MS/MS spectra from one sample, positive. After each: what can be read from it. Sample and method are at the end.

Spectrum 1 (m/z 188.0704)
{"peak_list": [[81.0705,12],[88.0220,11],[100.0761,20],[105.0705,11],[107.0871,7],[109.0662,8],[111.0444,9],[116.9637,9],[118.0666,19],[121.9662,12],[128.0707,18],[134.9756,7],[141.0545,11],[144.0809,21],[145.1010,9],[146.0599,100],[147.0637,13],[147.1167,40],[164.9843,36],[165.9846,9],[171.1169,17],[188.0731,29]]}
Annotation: Composition C11H10NO2+; not identified further. Retention 86 s.

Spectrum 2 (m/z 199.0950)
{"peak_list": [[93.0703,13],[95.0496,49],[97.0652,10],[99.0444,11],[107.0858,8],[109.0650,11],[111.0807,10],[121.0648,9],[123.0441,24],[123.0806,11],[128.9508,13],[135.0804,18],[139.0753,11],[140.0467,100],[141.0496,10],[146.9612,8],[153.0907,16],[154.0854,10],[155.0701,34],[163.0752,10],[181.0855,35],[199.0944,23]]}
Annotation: Tentative composition C8H16NaO4+. This ion alone may not settle the call. Retention 88 s.

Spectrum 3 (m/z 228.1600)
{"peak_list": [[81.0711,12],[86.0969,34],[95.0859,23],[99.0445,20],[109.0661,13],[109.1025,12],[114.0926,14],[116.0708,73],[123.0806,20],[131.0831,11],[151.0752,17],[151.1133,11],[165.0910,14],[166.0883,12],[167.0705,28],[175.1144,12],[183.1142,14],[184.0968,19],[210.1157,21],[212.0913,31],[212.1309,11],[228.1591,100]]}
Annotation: Tentative composition C12H22NO3+. Retention 84 s.

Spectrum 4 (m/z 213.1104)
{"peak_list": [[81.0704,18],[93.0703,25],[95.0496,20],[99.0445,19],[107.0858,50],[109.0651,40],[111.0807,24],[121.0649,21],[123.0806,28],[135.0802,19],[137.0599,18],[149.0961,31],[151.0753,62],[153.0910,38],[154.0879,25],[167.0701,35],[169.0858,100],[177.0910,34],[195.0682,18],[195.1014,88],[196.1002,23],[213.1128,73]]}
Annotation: Precursor loses H2O to 195.1014, C2H6O to 167.0701. By mass alone: 123.0806 C8H11O+, 121.0649 C8H9O+, 111.0807 C7H11O+, 109.0651 C7H9O+, 107.0858 C8H11+. Retention 92 s.

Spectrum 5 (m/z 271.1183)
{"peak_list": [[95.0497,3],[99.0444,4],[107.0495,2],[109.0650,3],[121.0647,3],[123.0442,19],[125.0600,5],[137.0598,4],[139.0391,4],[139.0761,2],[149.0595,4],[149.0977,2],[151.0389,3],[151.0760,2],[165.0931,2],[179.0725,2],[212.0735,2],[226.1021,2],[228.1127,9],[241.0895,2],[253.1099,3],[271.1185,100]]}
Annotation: Precursor loses HNCO to 228.1127, C6H10O4 to 125.0600, C6H10O5 to 109.0650. By mass alone: 139.0761 C8H11O2+, 139.0391 C7H7O3+, 125.0600 C7H9O2+, 123.0442 C7H7O2+, 109.0650 C7H9O+, 107.0495 C7H7O+, 99.0444 C5H7O2+, 95.0497 C6H7O+. Tentative formulas, best first: C14H15N4O2+ 0.32. Retention 106 s.

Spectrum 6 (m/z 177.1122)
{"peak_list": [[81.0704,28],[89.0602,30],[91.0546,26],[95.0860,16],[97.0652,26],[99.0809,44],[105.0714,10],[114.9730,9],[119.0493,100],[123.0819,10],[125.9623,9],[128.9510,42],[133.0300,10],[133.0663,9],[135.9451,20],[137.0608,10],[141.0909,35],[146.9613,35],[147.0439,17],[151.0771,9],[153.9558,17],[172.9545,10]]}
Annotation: C8H17O4+; most likely C8H16O4 as [M+H]+. No structure assigned. Much of the strong signal is not assigned to this ion. Retention 88 s.

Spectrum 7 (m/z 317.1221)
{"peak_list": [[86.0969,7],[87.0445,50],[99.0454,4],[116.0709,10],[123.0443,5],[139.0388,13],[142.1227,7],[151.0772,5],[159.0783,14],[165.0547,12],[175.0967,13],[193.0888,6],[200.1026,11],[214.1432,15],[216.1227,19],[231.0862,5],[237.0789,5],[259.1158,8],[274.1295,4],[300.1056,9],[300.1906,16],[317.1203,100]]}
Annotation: By mass alone: 123.0443 C7H7O2+, 116.0709 C5H10NO2+, 87.0445 C4H7O2+, 86.0969 C5H12N+. Retention 96 s.

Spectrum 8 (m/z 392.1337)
{"peak_list": [[123.0442,16,"C7H7O2+"],[139.0388,11,"C7H7O3+"],[147.0440,7,"C9H7O2+"],[149.0233,85,"C8H5O3+"],[150.0266,12],[151.0389,67,"C8H7O3+"],[152.0422,7],[163.0389,5,"C9H7O3+"],[165.0545,7,"C9H9O3+"],[167.0338,10,"C8H7O4+"],[181.0493,9,"C9H9O4+"],[193.0495,7,"C10H9O4+"],[285.0747,6,"C16H13O5+"],[303.0859,100,"C16H15O6+ loss of C3H7NO2"],[304.0894,22]]}
Annotation: C19H22NO8+; most likely C19H18O8 as [M+NH4]+. No structure assigned. Retention 105 s.

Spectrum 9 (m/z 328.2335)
{"peak_list": [[86.0974,5],[87.0455,13],[89.0602,94,"C4H9O2+"],[95.0501,5,"C6H7O+"],[99.0453,6],[106.0512,5],[114.0923,4],[116.0721,7],[123.0449,4,"C7H7O2+"],[123.0820,4],[125.0609,5,"C7H9O2+"],[127.1003,5],[133.0861,73],[177.1123,29,"C8H17O4+"],[195.1244,7],[239.1524,13],[240.1561,4],[258.1366,4],[283.1750,100,"C12H27O7+ loss of C2H7N"],[284.1827,16]]}
Annotation: [M+NH4]+ of C14H30O7; best candidate, uncertain: CCOCCOCCOCCOCCOCCOCCO. Retention 94 s.
Chance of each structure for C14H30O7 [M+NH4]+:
  CCOCCOCCOCCOCCOCCOCCO, p=0.60
  not listed, p=0.40

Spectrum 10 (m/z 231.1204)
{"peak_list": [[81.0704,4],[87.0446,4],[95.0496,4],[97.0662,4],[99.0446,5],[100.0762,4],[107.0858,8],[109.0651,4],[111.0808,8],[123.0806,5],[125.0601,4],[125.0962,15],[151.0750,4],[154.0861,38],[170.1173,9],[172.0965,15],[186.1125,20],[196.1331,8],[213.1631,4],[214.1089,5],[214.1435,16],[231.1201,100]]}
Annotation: Composition C9H20NaO5+; not identified further. This ion alone may not settle the call. Retention 100 s.

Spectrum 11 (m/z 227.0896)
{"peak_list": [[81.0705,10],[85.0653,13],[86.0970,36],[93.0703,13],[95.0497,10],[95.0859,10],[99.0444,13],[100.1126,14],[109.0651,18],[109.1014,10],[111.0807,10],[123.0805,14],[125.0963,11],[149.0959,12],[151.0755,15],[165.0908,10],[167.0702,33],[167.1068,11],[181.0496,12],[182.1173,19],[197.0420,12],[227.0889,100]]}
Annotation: By mass alone: 111.0807 C7H11O+, 99.0444 C5H7O2+, 95.0859 C7H11+, 85.0653 C5H9O+, 81.0705 C6H9+. Retention 104 s.

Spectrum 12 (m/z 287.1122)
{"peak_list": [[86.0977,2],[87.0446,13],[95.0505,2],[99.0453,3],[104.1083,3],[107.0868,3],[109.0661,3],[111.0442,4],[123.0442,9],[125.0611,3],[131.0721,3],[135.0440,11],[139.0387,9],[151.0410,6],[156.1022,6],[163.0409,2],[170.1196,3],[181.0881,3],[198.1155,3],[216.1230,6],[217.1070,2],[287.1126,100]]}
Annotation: By mass alone: 156.1022 C8H14NO2+, 123.0442 C7H7O2+, 111.0442 C6H7O2+, 87.0446 C4H7O2+. Retention 100 s.

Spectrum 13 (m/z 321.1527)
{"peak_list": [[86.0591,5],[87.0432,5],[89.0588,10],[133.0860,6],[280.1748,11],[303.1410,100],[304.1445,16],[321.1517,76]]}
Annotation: Unassigned. Retention 95 s.

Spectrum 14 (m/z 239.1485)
{"peak_list": [[89.0602,100,"C4H9O2+"],[95.0496,9,"C6H7O+"],[95.0858,5,"C7H11+"],[97.0653,5,"C6H9O+"],[99.0444,11,"C5H7O2+"],[103.0757,6,"C5H11O2+"],[109.0653,8,"C7H9O+"],[111.0809,7,"C7H11O+"],[123.0806,9,"C8H11O+"],[125.0598,5,"C7H9O2+"],[133.0860,44],[135.0806,8,"C9H11O+"],[139.0751,5,"C8H11O2+"],[163.0753,6],[167.0698,7],[177.0909,5],[181.0493,7],[181.0856,9],[193.0862,5],[221.0833,5],[223.0989,7],[239.1516,10,"C10H23O6+ precursor"]]}
Annotation: [M+H]+ of C10H22O6; best candidate, uncertain: pentaethylene glycol, OCCOCCOCCOCCOCCO. Retention 104 s.
Chance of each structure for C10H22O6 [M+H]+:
  pentaethylene glycol, OCCOCCOCCOCCOCCO, p=0.52
  not listed, p=0.48

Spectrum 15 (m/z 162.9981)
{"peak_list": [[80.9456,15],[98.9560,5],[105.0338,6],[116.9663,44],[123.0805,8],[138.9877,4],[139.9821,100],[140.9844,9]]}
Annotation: Reads as inorganic or metal-containing ion. Retention 87 s.

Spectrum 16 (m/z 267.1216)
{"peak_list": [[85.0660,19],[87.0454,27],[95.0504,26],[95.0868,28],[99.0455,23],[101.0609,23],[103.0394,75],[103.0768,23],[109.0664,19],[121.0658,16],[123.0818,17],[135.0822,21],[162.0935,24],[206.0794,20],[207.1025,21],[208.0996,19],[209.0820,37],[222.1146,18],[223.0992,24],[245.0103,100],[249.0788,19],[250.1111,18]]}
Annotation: By mass alone: 103.0394 C4H7O3+. Retention 93 s.

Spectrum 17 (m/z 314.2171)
{"peak_list": [[87.0445,100,"C4H7O2+"],[89.0602,17,"C4H9O2+"],[95.0505,5],[99.0444,5,"C5H7O2+"],[103.0393,16,"C4H7O3+"],[131.0703,15,"C6H11O3+"],[133.0861,9],[149.0597,31,"C9H9O2+"],[151.0404,5],[151.0964,8,"C6H15O4+"],[159.0651,8,"C7H11O4+"],[163.0963,7,"C7H15O4+"],[175.0963,23],[176.0916,6],[195.1226,10,"C8H19O5+"],[207.1222,9],[216.1228,28,"C10H18NO4+ loss of C3H14O3"],[219.1220,11,"C10H19O5+ loss of C3H13NO2"],[221.0446,8],[237.1370,5],[263.1484,7],[281.0652,7]]}
Annotation: Tentative composition C13H32NO7+. This spectrum alone may not be enough to confirm it. Retention 97 s.

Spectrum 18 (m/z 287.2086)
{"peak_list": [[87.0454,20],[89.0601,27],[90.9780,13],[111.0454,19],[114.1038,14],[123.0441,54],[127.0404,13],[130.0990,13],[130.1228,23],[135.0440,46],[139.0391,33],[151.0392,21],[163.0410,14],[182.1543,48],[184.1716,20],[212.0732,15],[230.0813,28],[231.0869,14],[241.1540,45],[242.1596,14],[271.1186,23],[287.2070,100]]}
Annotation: By mass alone: 130.1228 C7H16NO+. Retention 89 s.

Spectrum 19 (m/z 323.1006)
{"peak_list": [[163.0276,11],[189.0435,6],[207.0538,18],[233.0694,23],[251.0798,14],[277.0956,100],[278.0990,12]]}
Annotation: Reads as metal adduct ion. Retention 86 s.

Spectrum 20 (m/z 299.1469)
{"peak_list": [[87.0445,20,"C4H7O2+"],[89.0602,49,"C4H9O2+"],[95.0505,4],[99.0454,4],[109.0661,5],[121.0660,4],[133.0644,5,"C9H9O+"],[133.0859,30],[135.0820,7],[139.0390,5,"C7H7O3+"],[151.0404,4],[165.0564,4],[165.0927,5],[177.1122,10,"C8H17O4+"],[181.0879,4],[183.1037,4],[221.0444,20],[239.1490,6,"C10H23O6+ loss of C3HNa"],[281.0676,6],[281.1411,6],[283.1748,26],[299.1459,100,"C13H24NaO6+ precursor"]]}
Annotation: C13H24NaO6+; most likely C13H24O6 as [M+Na]+. No structure assigned. This scan alone may not settle the call. Retention 98 s.

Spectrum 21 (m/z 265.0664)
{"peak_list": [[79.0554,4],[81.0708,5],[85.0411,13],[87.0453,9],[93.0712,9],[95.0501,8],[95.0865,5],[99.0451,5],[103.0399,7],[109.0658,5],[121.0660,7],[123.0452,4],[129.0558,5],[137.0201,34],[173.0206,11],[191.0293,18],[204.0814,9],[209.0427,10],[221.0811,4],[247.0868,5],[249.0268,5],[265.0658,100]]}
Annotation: By mass alone: 103.0399 C4H7O3+, 95.0865 C7H11+, 95.0501 C6H7O+, 81.0708 C6H9+. Retention 85 s.

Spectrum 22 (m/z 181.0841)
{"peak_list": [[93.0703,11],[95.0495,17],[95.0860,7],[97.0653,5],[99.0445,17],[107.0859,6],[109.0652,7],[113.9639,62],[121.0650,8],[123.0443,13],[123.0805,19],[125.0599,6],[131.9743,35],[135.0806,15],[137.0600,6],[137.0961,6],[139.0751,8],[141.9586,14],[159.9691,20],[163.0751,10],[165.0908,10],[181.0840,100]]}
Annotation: Tentative composition C8H14NaO3+. This spectrum alone may not be enough to confirm it. Retention 88 s.

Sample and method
Listed for the study as a whole: Homo sapiens, environmental samples
Acquired on: Orbitrap (Q-Exactive)
Preparation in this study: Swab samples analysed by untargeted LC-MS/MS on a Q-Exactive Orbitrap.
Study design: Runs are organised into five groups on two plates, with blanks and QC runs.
Material: swab
